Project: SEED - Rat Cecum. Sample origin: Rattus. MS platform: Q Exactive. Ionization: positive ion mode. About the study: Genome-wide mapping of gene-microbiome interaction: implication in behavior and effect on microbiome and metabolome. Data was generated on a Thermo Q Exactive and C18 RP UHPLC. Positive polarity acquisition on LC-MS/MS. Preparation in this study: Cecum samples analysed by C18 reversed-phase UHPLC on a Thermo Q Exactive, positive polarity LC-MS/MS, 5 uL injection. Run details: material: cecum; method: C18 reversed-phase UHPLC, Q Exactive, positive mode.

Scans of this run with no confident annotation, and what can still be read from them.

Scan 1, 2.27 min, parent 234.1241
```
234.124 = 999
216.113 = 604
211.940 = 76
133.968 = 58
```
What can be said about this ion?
Best ion formula, uncertain: C12H16N3O2+.
Assigned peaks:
- 234.124 C12H16N3O2+ (precursor)
- 216.113 C12H14N3O+ loss of H2O

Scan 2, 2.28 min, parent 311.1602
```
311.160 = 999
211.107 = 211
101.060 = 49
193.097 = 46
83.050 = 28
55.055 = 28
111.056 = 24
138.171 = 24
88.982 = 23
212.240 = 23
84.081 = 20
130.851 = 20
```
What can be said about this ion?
Likely formula C15H22N2O5 ([M+H]+, ion C15H23N2O5+). This scan alone may not settle the call.
Assigned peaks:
- 311.160 C15H23N2O5+ (precursor)
- 211.107 C10H15N2O3+
- 193.097 C10H13N2O2+
- 111.056 C5H7N2O+
- 101.060 C5H9O2+
- 84.081 C5H10N+
- 83.050 C5H7O+
- 55.055 C4H7+

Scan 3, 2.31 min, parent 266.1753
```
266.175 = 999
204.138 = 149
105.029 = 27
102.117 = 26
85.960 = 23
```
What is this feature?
Likely formula C15H23NO3 ([M+H]+, ion C15H24NO3+).
Assigned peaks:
- 266.175 C15H24NO3+ (precursor)
- 204.138 C13H18NO+ loss of C2H6O2

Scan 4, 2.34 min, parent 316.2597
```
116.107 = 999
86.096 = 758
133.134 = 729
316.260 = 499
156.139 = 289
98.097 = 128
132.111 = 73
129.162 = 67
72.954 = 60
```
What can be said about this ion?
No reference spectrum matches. Formula candidates: C16H34N3O3+ 0.64. The first would be C16H33N3O3 as [M+H]+. Under C16H34N3O3+: main product ions: 156.139 C9H18NO+, 133.134 C6H17N2O+, 116.107 C6H14NO+, 98.097 C6H12N+, 86.096 C5H12N+.

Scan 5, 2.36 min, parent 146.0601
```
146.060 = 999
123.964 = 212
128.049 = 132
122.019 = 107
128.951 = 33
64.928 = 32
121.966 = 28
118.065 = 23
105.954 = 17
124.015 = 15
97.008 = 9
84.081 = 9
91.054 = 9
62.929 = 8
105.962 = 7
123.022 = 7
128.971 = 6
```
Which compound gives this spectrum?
Composition C9H8NO+; not identified further.

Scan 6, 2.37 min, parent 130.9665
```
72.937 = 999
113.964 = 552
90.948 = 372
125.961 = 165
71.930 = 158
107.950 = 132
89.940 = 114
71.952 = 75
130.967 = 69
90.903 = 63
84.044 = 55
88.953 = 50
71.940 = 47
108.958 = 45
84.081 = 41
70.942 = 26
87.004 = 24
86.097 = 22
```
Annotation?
Likely inorganic or metal-containing ion.

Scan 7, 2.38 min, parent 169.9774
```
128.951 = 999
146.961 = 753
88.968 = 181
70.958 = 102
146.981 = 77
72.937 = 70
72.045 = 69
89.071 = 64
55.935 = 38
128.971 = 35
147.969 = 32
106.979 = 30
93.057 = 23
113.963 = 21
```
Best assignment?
Likely inorganic or metal-containing ion.

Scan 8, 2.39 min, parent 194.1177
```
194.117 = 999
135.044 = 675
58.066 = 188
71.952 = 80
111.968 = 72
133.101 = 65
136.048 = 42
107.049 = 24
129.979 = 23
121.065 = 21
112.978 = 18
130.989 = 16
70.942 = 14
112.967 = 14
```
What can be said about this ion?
Likely formula C11H16NO2 ([M]+, ion C11H16NO2+).
Assigned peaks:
- 194.117 C11H16NO2+ (precursor)
- 135.044 C8H7O2+ loss of C3H9N
- 133.101 C10H13+ loss of CH3NO2
- 58.066 C3H8N+
Structure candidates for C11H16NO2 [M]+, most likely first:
- (4-carboxyphenyl)methyl-trimethylazanium, C[N+](C)(C)Cc1ccc(C(=O)O)cc1, p=0.48
- (3-carboxyphenyl)methyl-trimethylazanium, C[N+](C)(C)Cc1cccc(C(=O)O)c1, p=0.03
- none of these, p=0.49

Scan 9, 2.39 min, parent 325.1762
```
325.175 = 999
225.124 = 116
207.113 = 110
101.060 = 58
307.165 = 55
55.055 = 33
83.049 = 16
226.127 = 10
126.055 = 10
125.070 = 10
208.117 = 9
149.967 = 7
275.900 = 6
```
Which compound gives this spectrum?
Best ion formula, uncertain: C16H25N2O5+. This scan alone may not settle the call.
Assigned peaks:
- 325.175 C16H25N2O5+ (precursor)
- 307.165 C16H23N2O4+ loss of H2O
- 225.124 C11H17N2O3+
- 207.113 C11H15N2O2+
- 126.055 C6H8NO2+
- 125.070 C6H9N2O+
- 101.060 C5H9O2+
- 83.049 C5H7O+
- 55.055 C4H7+

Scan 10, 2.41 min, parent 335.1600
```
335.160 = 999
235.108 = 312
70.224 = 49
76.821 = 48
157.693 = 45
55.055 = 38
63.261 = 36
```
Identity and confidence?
Best ion formula, uncertain: C17H23N2O5+. This scan alone may not settle the call.
Assigned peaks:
- 335.160 C17H23N2O5+ (precursor)
- 235.108 C12H15N2O3+
- 55.055 C4H7+
Structure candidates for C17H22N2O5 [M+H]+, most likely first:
- tert-butyl 2-(4-nitrobenzoyl)piperidine-1-carboxylate, CC(C)(C)OC(=O)N1CCCCC1C(=O)c1ccc([N+](=O)[O-])cc1, p=0.15
- none of these, p=0.85

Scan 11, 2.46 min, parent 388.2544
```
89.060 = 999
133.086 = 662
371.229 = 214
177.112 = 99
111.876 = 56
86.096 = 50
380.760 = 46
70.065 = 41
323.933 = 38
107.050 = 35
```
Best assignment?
Likely Octaethylene glycol, OCCOCCOCCOCCOCCOCCOCCOCCO (C16H34O9, [M+NH4]+). Likely class: Organooxygen compounds.
Assigned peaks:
- 177.112 C8H17O4+
- 133.086 C6H13O3+
- 89.060 C4H9O2+
Structure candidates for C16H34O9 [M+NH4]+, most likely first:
- Octaethylene glycol, OCCOCCOCCOCCOCCOCCOCCOCCO, p=0.89
- none of these, p=0.11

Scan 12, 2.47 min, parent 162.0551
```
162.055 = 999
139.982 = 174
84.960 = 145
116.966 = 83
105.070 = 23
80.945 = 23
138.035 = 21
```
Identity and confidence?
Probably not a sample metabolite as such: magnesium adduct ion, MgC3H12N3OS+.

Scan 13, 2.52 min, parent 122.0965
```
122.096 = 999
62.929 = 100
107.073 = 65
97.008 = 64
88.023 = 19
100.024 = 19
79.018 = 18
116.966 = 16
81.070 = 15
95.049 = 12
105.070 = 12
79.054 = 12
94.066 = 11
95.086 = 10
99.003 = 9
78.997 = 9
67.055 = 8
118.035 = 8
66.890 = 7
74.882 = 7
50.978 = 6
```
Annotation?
Best ion formula, uncertain: C8H12N+.

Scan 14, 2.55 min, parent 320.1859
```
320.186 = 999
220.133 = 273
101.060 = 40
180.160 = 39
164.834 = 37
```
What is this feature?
Likely formula C18H25NO4 ([M+H]+, ion C18H26NO4+). This scan alone may not settle the call.
Assigned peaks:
- 320.186 C18H26NO4+ (precursor)
- 220.133 C13H18NO2+
- 101.060 C5H9O2+

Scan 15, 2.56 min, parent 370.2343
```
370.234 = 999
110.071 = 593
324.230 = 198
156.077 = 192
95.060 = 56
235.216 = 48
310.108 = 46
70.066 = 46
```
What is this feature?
Best ion formula, uncertain: C18H32N3O5+. Likely class: Carboxylic acids and derivatives.
Assigned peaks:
- 370.234 C18H32N3O5+ (precursor)
- 235.216 C15H27N2+
- 156.077 C6H10N3O2+
- 110.071 C5H8N3+
- 95.060 C5H7N2+
- 70.066 C4H8N+
